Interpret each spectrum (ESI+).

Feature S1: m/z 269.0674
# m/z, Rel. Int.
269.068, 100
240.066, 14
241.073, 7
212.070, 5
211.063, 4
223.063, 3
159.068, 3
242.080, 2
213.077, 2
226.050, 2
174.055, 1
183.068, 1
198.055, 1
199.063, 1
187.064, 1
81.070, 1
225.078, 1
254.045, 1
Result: Not annotated. Retention time: 3.2 min.

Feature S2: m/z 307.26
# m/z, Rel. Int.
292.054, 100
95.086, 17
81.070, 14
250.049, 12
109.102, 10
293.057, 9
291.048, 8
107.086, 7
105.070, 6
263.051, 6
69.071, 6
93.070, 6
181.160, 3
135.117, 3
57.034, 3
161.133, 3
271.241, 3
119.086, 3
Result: Small ions: 107.086 C8H11+, 105.070 C8H9+, 95.086 C7H11+, 93.070 C7H9+. Retention time: 3.3 min.

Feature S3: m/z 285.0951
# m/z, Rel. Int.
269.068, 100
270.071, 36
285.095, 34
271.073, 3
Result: C16H14NO4+; most likely C16H13NO4 as [M+H]+. No structure assigned. The selected precursor is its M+1 isotope peak. Retention time: 3.4 min.

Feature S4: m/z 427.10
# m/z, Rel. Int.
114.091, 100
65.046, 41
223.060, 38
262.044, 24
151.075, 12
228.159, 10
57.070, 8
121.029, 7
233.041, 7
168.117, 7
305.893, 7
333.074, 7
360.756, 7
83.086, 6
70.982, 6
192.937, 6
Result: Small ions: 114.091 C6H12NO+, 83.086 C6H11+. Retention time: 3.4 min.

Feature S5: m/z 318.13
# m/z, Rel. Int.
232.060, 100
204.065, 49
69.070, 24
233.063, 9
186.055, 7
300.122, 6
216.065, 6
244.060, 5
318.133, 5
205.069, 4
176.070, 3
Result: Small ions: 69.070 C5H9+. Retention time: 3.5 min.

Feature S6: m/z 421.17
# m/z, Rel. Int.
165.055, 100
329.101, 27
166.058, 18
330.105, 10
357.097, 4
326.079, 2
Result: Best ion formula, uncertain: C21H26NO8+. The selected precursor is its M+1 isotope peak. Retention time: 3.6 min.

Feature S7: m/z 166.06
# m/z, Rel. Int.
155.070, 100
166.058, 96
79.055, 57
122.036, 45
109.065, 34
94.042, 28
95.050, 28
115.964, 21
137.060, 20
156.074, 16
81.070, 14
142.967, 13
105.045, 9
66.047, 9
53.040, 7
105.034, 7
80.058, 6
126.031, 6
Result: Small ions: 105.045 C6H5N2+, 95.050 C6H7O+. Retention time: 3.6 min.

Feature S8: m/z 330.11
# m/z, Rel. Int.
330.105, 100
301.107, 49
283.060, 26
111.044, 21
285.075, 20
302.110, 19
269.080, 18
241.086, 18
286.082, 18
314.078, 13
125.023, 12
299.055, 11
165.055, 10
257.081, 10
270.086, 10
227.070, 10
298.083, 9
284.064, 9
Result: Small ions: 125.023 C6H5O3+, 111.044 C6H7O2+. Retention time: 3.6 min.

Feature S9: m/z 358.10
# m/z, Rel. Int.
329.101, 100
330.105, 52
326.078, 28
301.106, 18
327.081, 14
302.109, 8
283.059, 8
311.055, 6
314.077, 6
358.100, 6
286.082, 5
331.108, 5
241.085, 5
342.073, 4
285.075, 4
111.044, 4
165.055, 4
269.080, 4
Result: C19H17O7+; most likely C19H16O7 as [M+H]+. No structure assigned. The selected precursor is its M+1 isotope peak. Retention time: 3.6 min.

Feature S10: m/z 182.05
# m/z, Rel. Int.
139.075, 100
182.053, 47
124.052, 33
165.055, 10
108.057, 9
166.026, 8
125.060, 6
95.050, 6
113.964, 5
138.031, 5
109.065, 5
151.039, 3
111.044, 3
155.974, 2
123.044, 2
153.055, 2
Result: No confident match or formula. Retention time: 3.6 min.

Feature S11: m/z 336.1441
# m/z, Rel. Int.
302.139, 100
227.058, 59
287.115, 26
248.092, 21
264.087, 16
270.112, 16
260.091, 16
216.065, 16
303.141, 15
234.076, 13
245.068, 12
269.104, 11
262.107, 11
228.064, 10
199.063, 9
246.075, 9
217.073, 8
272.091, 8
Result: No confident match or formula. Retention time: 3.6 min.

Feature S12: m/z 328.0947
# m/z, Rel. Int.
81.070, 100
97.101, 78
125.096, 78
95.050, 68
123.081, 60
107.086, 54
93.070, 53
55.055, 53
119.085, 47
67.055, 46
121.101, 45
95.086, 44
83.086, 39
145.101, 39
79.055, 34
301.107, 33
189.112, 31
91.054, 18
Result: Small ions: 145.101 C11H13+, 125.096 C8H13O+, 123.081 C8H11O+, 119.085 C9H11+, 107.086 C8H11+, 97.101 C7H13+, 95.086 C7H11+, 95.050 C6H7O+, 93.070 C7H9+, 91.054 C7H7+, 83.086 C6H11+, 81.070 C6H9+, 79.055 C6H7+, 67.055 C5H7+, 55.055 C4H7+. Retention time: 3.6 min.

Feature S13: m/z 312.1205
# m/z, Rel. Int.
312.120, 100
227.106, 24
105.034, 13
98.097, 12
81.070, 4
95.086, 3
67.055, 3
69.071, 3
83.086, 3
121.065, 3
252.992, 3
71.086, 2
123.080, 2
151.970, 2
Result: Small ions: 121.065 C8H9O+, 98.097 C6H12N+, 95.086 C7H11+, 83.086 C6H11+, 81.070 C6H9+, 71.086 C5H11+, 67.055 C5H7+. Retention time: 3.7 min.

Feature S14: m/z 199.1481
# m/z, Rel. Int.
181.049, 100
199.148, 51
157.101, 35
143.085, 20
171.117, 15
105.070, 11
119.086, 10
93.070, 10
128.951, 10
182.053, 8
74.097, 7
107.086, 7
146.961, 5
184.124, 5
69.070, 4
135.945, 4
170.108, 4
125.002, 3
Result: Small ions: 171.117 C13H15+, 157.101 C12H13+, 143.085 C11H11+, 119.086 C9H11+, 107.086 C8H11+, 105.070 C8H9+, 93.070 C7H9+. Retention time: 3.7 min.

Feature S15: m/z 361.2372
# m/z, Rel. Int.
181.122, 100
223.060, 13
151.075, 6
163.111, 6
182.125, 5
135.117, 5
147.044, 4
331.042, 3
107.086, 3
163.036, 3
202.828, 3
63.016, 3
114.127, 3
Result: Possibly a dimer of the ion at 181.122. Small ions: 151.075 C9H11O2+, 135.117 C10H15+. Retention time: 3.7 min.

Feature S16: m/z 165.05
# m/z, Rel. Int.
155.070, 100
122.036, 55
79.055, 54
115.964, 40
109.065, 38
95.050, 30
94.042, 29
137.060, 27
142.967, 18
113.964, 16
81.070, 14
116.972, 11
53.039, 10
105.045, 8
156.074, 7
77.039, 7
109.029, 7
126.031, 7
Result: Small ions: 105.045 C6H5N2+, 79.055 C6H7+, 77.039 C6H5+. Retention time: 3.9 min.

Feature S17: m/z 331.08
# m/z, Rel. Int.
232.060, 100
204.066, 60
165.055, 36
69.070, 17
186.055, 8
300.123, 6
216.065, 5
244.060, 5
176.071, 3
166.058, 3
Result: Unassigned. Retention time: 3.9 min.

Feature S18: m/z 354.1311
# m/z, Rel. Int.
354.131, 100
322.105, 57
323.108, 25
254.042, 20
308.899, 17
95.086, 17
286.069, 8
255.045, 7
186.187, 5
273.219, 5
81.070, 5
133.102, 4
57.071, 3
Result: Small ions: 133.102 C10H13+, 95.086 C7H11+, 81.070 C6H9+. Retention time: 3.9 min.

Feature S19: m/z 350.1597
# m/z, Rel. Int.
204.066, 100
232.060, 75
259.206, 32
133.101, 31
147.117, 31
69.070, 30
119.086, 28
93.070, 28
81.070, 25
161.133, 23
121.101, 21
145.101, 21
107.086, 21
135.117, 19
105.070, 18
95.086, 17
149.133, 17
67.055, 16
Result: Small ions: 161.133 C12H17+, 149.133 C11H17+, 147.117 C11H15+, 145.101 C11H13+, 135.117 C10H15+, 133.101 C10H13+, 119.086 C9H11+, 107.086 C8H11+, 105.070 C8H9+, 95.086 C7H11+, 93.070 C7H9+, 81.070 C6H9+. Retention time: 3.9 min.

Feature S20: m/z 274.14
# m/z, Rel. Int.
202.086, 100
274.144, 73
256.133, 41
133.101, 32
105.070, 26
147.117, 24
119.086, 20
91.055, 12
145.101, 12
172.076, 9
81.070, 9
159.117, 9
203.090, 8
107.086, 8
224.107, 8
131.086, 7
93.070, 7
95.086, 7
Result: Small ions: 159.117 C12H15+, 147.117 C11H15+, 145.101 C11H13+, 133.101 C10H13+, 131.086 C10H11+, 119.086 C9H11+, 107.086 C8H11+, 105.070 C8H9+, 95.086 C7H11+, 93.070 C7H9+, 91.055 C7H7+, 81.070 C6H9+. Retention time: 3.9 min.

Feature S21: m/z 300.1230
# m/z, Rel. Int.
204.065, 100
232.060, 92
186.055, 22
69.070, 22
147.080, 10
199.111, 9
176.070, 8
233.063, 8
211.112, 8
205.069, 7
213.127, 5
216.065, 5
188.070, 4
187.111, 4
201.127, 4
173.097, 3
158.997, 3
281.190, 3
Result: Small ions: 147.080 C10H11O+, 69.070 C5H9+. Retention time: 4.0 min.

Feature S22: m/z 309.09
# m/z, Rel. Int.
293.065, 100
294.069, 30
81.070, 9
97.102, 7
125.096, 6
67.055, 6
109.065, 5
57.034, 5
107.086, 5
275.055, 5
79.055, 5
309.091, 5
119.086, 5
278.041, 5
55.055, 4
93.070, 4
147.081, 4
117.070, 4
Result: Small ions: 125.096 C8H13O+, 109.065 C7H9O+, 107.086 C8H11+, 97.102 C7H13+, 81.070 C6H9+, 67.055 C5H7+, 57.034 C3H5O+. Retention time: 4.0 min.

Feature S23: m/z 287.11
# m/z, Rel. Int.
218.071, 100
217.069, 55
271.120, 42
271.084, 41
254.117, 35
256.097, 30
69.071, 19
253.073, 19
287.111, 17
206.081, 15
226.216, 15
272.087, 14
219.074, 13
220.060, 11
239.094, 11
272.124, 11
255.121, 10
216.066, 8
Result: Best ion formula, uncertain: C16H16NO4+. The selected precursor is its M+1 isotope peak. Retention time: 4.1 min.

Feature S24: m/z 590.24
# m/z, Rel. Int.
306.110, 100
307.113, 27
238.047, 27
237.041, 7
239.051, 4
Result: No confident match or formula. Retention time: 4.1 min.

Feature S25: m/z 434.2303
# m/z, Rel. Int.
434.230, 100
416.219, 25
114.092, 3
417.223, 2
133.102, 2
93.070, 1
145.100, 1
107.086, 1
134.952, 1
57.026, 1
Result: Small ions: 114.092 C6H12NO+, 93.070 C7H9+. Retention time: 4.1 min.

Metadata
Organism: Euphorbiaceae
Mass spectrometer: Q-Exactive Plus
Preparation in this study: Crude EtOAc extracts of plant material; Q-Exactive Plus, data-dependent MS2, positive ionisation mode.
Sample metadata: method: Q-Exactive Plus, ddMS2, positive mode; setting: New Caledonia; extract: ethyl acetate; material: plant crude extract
Title: New Caledonian Euphorbiaceae part1
